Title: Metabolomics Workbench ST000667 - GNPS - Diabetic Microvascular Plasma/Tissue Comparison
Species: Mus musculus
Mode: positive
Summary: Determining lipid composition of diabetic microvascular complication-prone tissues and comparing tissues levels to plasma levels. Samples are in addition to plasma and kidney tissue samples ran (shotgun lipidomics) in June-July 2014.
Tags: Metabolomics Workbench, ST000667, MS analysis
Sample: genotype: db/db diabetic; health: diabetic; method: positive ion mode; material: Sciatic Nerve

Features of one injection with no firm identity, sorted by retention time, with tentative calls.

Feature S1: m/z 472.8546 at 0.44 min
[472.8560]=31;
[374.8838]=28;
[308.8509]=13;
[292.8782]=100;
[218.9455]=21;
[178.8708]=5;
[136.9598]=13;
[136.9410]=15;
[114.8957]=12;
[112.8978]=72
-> Reads as inorganic or metal-containing ion. Estimated probability 0.80.

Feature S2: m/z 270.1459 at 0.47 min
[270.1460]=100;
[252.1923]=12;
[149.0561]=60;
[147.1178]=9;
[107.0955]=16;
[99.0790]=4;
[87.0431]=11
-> Fragments with one fitting formula: 147.1178 C11H15+, 87.0431 C4H7O2+. No confident formula. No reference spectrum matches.

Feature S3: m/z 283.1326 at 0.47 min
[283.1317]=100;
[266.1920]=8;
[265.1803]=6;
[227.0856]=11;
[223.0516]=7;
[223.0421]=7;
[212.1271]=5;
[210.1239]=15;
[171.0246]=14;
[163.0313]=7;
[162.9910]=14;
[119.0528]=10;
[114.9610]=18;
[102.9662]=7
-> No confident formula. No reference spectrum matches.

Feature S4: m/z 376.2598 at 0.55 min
[376.2592]=100 C21H34N3O3+ (precursor);
[358.2469]=3;
[302.1865]=17 C17H24N3O2+ (loss of C4H10O);
[293.1866]=9 C16H25N2O3+ (loss of C5H9N);
[292.2028]=10 C16H26N3O2+ (loss of C5H8O);
[275.1755]=7 C16H23N2O2+;
[219.1125]=2 C12H15N2O2+;
[218.1291]=3 C12H16N3O+;
[209.1287]=7 C11H17N2O2+;
[208.1440]=1 C11H18N3O+;
[191.1183]=1 C11H15N2O+;
[126.0547]=1 C6H8NO2+;
[125.0711]=1 C6H9N2O+;
[57.0727]=3
-> Tentatively CC(C)(C)C(=O)Nc1cc(NC(=O)C(C)(C)C)cc(NC(=O)C(C)(C)C)c1 (C21H33N3O3, [M+H]+). Likely class: Benzene and substituted derivatives. Estimated probability 0.70.
Possible structures for C21H33N3O3 [M+H]+ (probability): 0.70 CC(C)(C)C(=O)Nc1cc(NC(=O)C(C)(C)C)cc(NC(=O)C(C)(C)C)c1 | 0.30 other

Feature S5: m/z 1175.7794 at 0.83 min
[1175.7706]=22 C58H103N12O13+ (precursor);
[1158.7439]=4 C58H100N11O13+ (loss of NH3);
[1113.5298]=3;
[906.4944]=2;
[800.5453]=3;
[784.5325]=92;
[783.5161]=5;
[783.4951]=3;
[767.5081]=47;
[409.2763]=12;
[393.2867]=100;
[392.2535]=45;
[376.2586]=44;
[374.2457]=4
-> Best ion formula, uncertain: C58H103N12O13+. Estimated probability 0.64.
Possible structures for C58H102N12O13 [M+H]+ (probability): 0.06 Trichorozin-III, CCC(C)C(NC(=O)C(CC(N)=O)NC(=O)C(C)(C)NC(C)=O)C(=O)NC(CC(C)C)C(=O)NC(C)(C)C(=O)N1CCCC1C(=O)NC(C(=O)NC(CC(C)C)C(=O)NC(C)(C)C(=O)N1CCCC1C(=O)NC(CO)CC(C)C)C(C)CC | 0.06 Hypomurocin A-4, CCC(C)C(NC(=O)C(CCC(N)=O)NC(=O)C(C)(C)NC(C)=O)C(=O)NC(C(=O)NC(C)(C)C(=O)N1CCCC1C(=O)NC(CC(C)C)C(=O)NC(CC(C)C)C(=O)NC(C)(C)C(=O)N1CCCC1C(=O)NC(CO)CC(C)C)C(C)C | 0.06 Hypomurocin A-2, CCC(C)(NC(C)=O)C(=O)NC(CCC(N)=O)C(=O)NC(C(=O)NC(C(=O)NC(C)(C)C(=O)N1CCCC1C(=O)NC(CC(C)C)C(=O)NC(CC(C)C)C(=O)NC(C)(C)C(=O)N1CCCC1C(=O)NC(CO)CC(C)C)C(C)C)C(C)C | 0.04 CCC(C)C(NC(=O)C(CC(N)=O)NC(=O)C(C)(C)NC(C)=O)C(=O)NC(C(=O)NC(C)(C)C(=O)N1CCCC1C(=O)NC(CC(C)C)C(=O)NC(CC(C)C)C(=O)NC(C)(C)C(=O)N1CCCC1C(=O)NC(CO)CC(C)C)C(C)CC | 0.78 other

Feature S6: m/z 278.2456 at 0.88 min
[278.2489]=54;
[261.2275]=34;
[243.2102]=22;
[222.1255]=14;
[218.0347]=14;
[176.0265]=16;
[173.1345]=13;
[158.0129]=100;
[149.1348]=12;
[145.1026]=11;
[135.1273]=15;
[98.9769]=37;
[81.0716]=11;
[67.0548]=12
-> Mass differences fit H2O + NH3 to 243.2102. Fragments with one fitting formula: 67.0548 C5H7+. No confident formula. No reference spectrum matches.

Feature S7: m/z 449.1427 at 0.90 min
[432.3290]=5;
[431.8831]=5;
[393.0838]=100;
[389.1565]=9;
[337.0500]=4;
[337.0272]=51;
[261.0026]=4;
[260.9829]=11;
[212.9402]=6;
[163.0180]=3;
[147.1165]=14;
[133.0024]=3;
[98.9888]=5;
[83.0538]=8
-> Mass differences fit C4H8 to 393.0838. Fragments with one fitting formula: 147.1165 C11H15+. No confident formula. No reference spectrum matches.

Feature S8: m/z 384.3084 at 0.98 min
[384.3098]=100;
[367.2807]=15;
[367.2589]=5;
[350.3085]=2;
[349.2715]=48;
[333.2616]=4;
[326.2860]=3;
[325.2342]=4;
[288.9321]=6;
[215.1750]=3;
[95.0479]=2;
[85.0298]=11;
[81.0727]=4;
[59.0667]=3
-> Best ion formula, uncertain: C22H42NO4+. A better scan would help confirm this.

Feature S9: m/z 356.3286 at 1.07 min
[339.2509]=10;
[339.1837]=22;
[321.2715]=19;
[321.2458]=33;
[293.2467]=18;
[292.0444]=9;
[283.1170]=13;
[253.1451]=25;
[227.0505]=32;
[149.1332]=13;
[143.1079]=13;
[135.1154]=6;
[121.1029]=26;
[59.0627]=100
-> Fragments with one fitting formula: 149.1332 C11H17+, 143.1079 C8H15O2+. No confident formula. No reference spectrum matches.

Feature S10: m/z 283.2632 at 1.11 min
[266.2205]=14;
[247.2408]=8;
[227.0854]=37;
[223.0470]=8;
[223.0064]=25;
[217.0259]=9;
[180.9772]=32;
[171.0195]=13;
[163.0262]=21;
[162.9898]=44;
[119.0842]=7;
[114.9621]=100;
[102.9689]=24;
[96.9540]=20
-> Best ion formula, uncertain: C18H35O2+. Some main peaks are unassigned, so the spectrum may be mixed.

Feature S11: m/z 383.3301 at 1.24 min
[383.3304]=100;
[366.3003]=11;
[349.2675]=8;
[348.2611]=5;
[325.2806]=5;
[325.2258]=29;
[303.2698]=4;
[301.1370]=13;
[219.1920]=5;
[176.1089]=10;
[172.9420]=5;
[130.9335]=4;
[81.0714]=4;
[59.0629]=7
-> Best ion formula, uncertain: C27H43O+. The call may need more than this one scan.

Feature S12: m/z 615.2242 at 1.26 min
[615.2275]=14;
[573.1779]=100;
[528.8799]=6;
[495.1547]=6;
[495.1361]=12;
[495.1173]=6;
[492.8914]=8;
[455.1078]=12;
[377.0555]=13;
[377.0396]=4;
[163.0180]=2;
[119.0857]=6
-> Mass differences fit C3H6 to 573.1779. Fragments with one fitting formula: 119.0857 C9H11+. No confident formula. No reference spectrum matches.

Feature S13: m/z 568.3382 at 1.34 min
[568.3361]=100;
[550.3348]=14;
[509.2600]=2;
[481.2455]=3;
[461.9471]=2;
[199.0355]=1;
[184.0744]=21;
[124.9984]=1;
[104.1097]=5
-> Best ion formula, uncertain: C28H52NNaO7P+. This ion alone may not settle the call.

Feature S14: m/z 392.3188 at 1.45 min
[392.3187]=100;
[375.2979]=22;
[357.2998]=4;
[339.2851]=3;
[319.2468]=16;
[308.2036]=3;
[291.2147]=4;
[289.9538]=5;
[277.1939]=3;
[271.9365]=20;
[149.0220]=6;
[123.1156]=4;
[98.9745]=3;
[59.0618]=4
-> No confident formula. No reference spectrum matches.

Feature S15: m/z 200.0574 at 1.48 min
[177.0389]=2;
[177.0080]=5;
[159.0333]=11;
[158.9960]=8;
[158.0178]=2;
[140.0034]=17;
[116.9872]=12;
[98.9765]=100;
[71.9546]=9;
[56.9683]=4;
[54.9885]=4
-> Reads as calcium adduct ion (CaC7H14NO3+). Estimated probability 0.58.

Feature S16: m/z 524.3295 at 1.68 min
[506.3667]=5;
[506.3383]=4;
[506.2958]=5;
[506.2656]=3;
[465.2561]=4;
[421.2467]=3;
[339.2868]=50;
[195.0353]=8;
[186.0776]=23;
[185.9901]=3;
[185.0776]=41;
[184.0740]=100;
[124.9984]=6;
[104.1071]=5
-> Likely formula C25H50NO8P ([M+H]+, ion C25H51NO8P+).

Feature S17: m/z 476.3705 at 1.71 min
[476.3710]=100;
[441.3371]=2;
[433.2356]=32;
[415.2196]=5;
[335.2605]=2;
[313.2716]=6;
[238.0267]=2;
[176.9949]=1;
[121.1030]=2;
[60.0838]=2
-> Best ion formula, uncertain: C29H50NO4+.

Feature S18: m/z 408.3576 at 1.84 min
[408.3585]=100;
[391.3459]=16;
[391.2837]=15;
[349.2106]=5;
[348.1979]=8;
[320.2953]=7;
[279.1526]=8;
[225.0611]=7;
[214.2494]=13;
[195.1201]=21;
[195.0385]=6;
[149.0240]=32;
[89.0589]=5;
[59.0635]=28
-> Fragments with one fitting formula: 89.0589 C4H9O2+. Possible markers: 89.0589 (polyethylene glycol unit). No confident formula. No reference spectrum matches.

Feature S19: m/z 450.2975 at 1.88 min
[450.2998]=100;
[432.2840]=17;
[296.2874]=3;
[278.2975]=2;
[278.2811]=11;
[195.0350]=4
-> Best ion formula, uncertain: C22H45NO6P+. A better scan would help confirm this.

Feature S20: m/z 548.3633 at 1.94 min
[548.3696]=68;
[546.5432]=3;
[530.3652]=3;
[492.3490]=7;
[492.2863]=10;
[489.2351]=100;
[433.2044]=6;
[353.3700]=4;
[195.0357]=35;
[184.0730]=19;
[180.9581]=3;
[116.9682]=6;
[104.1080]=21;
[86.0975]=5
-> Fragments with one fitting formula: 104.1080 C5H14NO+, 86.0975 C5H12N+. Possible markers: 104.1080 (choline). No confident formula. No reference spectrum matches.

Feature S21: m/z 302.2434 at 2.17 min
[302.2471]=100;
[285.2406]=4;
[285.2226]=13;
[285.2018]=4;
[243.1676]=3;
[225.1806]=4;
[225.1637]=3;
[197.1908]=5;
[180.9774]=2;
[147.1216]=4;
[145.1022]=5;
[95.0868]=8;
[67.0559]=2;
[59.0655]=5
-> Composition C18H33NNaO+; not identified further. This ion alone may not settle the call.

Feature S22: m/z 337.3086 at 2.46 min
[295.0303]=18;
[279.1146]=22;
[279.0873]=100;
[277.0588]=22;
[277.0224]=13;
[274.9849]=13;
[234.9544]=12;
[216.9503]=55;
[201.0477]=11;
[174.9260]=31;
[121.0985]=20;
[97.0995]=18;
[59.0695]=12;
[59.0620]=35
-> Best ion formula, uncertain: C22H41O2+. This ion alone may not settle the call.

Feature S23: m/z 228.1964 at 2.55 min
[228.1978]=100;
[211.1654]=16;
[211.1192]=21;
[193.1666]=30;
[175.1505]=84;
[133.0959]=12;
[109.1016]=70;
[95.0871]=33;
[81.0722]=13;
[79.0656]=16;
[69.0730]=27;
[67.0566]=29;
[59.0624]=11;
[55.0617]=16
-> Best ion formula, uncertain: C13H26NO2+. Some main peaks are unassigned, so the spectrum may be mixed.

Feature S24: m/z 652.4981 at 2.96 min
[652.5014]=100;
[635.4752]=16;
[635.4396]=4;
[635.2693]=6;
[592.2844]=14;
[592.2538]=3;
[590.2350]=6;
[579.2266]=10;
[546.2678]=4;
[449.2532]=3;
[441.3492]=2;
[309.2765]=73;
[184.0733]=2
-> Composition C34H70NO10+; not identified further. A better scan would help confirm this.

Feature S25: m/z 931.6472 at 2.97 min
[931.6553]=62 C46H97N2O12P2+ (precursor);
[931.6344]=24;
[466.3271]=100;
[312.3287]=5;
[294.3168]=15 C20H40N+
-> Best ion formula, uncertain: C46H97N2O12P2+. Estimated probability 0.80.

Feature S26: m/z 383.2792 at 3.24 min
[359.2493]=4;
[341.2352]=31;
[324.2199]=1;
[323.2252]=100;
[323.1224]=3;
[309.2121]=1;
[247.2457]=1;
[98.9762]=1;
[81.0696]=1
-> Mass differences fit C3H6 to 341.2352. Candidate ion formulas, none certain: C23H35N4O+ (score 0.50, explains 71%). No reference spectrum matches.

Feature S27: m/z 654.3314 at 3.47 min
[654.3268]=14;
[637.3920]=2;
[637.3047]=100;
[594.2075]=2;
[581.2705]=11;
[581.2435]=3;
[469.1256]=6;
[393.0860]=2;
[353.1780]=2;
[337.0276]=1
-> Candidate ion formulas, none certain: C42H44N3O4+ (score 0.27, explains 79%). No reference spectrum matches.

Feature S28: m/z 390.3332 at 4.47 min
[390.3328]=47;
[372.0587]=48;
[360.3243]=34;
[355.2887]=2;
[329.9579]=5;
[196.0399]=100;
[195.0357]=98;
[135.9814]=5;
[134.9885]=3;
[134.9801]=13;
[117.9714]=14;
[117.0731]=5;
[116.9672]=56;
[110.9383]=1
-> Best ion formula, uncertain: C25H44NO2+. Some main peaks are unassigned, so the spectrum may be mixed.

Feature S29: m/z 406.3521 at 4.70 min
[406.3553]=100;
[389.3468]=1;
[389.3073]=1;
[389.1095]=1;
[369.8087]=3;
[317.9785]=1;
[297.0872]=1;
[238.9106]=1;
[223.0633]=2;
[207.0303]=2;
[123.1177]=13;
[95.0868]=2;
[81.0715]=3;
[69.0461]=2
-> Fragments with one fitting formula: 123.1177 C9H15+. No confident formula. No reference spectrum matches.
